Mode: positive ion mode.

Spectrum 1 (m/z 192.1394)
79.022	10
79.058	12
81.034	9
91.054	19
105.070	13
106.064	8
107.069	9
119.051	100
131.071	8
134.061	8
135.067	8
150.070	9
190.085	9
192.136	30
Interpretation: The ion is C12H18NO+. A better scan would help confirm this. Much of the strong signal is not assigned to this ion. tR 177 s.

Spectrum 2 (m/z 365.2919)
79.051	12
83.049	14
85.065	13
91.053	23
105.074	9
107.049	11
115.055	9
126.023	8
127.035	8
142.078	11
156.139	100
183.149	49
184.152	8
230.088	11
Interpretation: The ion is C20H37N4O2+. A better scan would help confirm this. Confidence 0.94. tR 164 s.
Peak formulas, by exact mass: 83.049 C5H7O+ | 85.065 C5H9O+ | 91.053 C7H7+ | 107.049 C7H7O+ | 115.055 C9H7+ | 156.139 C9H18NO+ | 183.149 C10H19N2O+

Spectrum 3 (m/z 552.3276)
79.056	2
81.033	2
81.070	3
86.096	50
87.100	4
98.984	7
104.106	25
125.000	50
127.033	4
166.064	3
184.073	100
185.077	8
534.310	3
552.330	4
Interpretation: A weak lead: PC 18:1;O, C26H50NO9P, [M+H]+. Confidence 0.74. tR 168 s.
Peak formulas, by exact mass: 86.096 C5H12N+ | 98.984 H4O4P+ | 104.106 C5H14NO+ | 125.000 C2H6O4P+ | 184.073 C5H15NO4P+ | 552.330 C26H51NO9P+ (precursor)

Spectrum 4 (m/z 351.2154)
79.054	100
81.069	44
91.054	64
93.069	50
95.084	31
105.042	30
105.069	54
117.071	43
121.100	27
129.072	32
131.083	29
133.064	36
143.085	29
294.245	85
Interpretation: C20H31O5+; most likely C20H30O5 as [M+H]+. No structure assigned. tR 184 s.

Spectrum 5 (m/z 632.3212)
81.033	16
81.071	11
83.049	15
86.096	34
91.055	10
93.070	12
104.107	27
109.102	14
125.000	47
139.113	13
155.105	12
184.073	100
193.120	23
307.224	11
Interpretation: Small ions: 109.102 C8H13+, 104.107 C5H14NO+, 93.070 C7H9+, 91.055 C7H7+, 86.096 C5H12N+, 81.071 C6H9+. Commonly read as 104.107 (choline), though other structures fit. Formula: undetermined. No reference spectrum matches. tR 177 s.

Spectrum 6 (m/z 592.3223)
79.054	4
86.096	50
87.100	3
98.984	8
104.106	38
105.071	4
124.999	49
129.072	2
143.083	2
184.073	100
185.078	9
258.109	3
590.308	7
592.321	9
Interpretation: [M+H]+ of C28H50NO10P; a weak lead is 2-(prostaglandin H2)-glycero-3-phosphocholine, CCCCCC(O)C=CC1C2CC(OO2)C1CC=CCCCC(=O)OC(CO)COP(=O)([O-])OCC[N+](C)(C)C or something close to it. Likely class: Fatty Acyls. Confidence 0.51. tR 166 s.
Candidates for C28H50NO10P [M+H]+, with the chance of each: 2-(prostaglandin H2)-glycero-3-phosphocholine, CCCCCC(O)C=CC1C2CC(OO2)C1CC=CCCCC(=O)OC(CO)COP(=O)([O-])OCC[N+](C)(C)C, p=0.16 | 2-(prostaglandin E2)-glycero-3-phosphocholine, CCCCCC(O)C=CC1C(O)CC(=O)C1CC=CCCCC(=O)OC(CO)COP(=O)([O-])OCC[N+](C)(C)C, p=0.12 | other, p=0.72
Peak formulas, by exact mass: 86.096 C5H12N+ | 98.984 H4O4P+ | 104.106 C5H14NO+ | 124.999 C2H6O4P+ | 184.073 C5H15NO4P+ | 592.321 C28H51NO10P+ (precursor)

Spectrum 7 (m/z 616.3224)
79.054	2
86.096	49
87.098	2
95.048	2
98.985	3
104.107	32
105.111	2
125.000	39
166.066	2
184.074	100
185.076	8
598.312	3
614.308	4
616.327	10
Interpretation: A weak lead: LPC 22:6;O3, C30H50NO10P, [M+H]+. Confidence 0.66. tR 166 s.
Peak formulas, by exact mass: 86.096 C5H12N+ | 104.107 C5H14NO+ | 125.000 C2H6O4P+ | 184.074 C5H15NO4P+ | 616.327 C30H51NO10P+ (precursor)

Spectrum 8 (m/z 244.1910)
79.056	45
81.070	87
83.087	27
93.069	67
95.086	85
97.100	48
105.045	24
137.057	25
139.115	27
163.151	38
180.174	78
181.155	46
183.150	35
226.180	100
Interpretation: C13H26NO3+; most likely C13H25NO3 as [M+H]+. No structure assigned. Confidence 0.82. tR 171 s.
Candidates for C13H25NO3 [M+H]+, with the chance of each: N-Undecanoylglycine, CCCCCCCCCCC(=O)NCC(=O)O, p=0.15 | other, p=0.85
Peak formulas, by exact mass: 81.070 C6H9+ | 83.087 C6H11+ | 93.069 C7H9+ | 95.086 C7H11+ | 97.100 C7H13+ | 180.174 C12H22N+ | 226.180 C13H24NO2+

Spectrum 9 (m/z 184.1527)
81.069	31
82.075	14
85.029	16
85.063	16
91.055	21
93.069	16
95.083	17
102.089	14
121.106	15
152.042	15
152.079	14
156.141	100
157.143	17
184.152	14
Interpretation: Likely inorganic or metal-containing ion. A better scan would help confirm this. Confidence 0.72. tR 165 s.

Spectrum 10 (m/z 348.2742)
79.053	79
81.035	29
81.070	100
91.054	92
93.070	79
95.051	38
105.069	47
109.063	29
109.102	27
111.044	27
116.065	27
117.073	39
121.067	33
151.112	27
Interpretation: The ion is C18H38NO5+. A better scan would help confirm this. Confidence 0.92. tR 172 s.
Peak formulas, by exact mass: 79.053 C6H7+ | 81.035 C5H5O+ | 81.070 C6H9+ | 91.054 C7H7+ | 93.070 C7H9+ | 105.069 C8H9+ | 109.102 C8H13+ | 111.044 C6H7O2+ | 151.112 C10H15O+

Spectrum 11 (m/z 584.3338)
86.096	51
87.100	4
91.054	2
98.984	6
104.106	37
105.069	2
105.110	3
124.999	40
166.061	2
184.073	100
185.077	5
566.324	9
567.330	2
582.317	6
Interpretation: A weak lead: LPC 22:6;O, C30H50NO8P, [M+H]+. Confidence 0.59. tR 183 s.
Peak formulas, by exact mass: 86.096 C5H12N+ | 98.984 H4O4P+ | 104.106 C5H14NO+ | 124.999 C2H6O4P+ | 184.073 C5H15NO4P+ | 566.324 C30H49NO7P+

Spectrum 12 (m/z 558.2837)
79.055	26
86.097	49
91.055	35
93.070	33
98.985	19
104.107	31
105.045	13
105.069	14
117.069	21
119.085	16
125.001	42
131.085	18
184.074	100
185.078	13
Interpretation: Small ions: 131.085 C10H11+, 119.085 C9H11+, 117.069 C9H9+, 104.107 C5H14NO+, 93.070 C7H9+, 91.055 C7H7+, 86.097 C5H12N+, 79.055 C6H7+. Commonly read as 104.107 (choline), 91.055 (benzyl or tropylium), though other structures fit. Formula: undetermined. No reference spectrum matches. tR 175 s.

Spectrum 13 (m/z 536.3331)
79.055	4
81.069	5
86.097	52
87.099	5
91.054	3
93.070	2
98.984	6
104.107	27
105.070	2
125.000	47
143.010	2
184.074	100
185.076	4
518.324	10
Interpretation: C26H51NO8P+; most likely C26H50NO8P as [M+H]+. No structure assigned. Likely class: Glycerophospholipids. Confidence 0.99. tR 180 s.
Peak formulas, by exact mass: 81.069 C6H9+ | 86.097 C5H12N+ | 98.984 H4O4P+ | 104.107 C5H14NO+ | 125.000 C2H6O4P+ | 184.074 C5H15NO4P+ | 518.324 C26H49NO7P+

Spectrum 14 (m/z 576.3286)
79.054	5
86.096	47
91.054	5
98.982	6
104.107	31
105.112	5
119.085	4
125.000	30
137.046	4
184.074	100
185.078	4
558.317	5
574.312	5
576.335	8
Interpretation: C28H51NO9P+; most likely C28H50NO9P as [M+H]+. No structure assigned. Likely class: Glycerophospholipids. Confidence 0.93. tR 175 s.
Peak formulas, by exact mass: 79.054 C6H7+ | 86.096 C5H12N+ | 91.054 C7H7+ | 104.107 C5H14NO+ | 125.000 C2H6O4P+ | 184.074 C5H15NO4P+ | 558.317 C28H49NO8P+ | 576.335 C28H51NO9P+ (precursor)

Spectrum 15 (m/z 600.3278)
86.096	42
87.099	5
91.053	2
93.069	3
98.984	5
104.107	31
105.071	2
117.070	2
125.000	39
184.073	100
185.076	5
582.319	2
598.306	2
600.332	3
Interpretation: C30H51NO9P+; most likely C30H50NO9P as [M+H]+. No structure assigned. Likely class: Glycerophospholipids. Confidence 0.73. tR 180 s.
Peak formulas, by exact mass: 86.096 C5H12N+ | 98.984 H4O4P+ | 104.107 C5H14NO+ | 125.000 C2H6O4P+ | 184.073 C5H15NO4P+ | 600.332 C30H51NO9P+ (precursor)

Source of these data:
Species: Mus musculus
Mass spectrometer: maXis
Health: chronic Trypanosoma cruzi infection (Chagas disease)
Material: heart tissue
Data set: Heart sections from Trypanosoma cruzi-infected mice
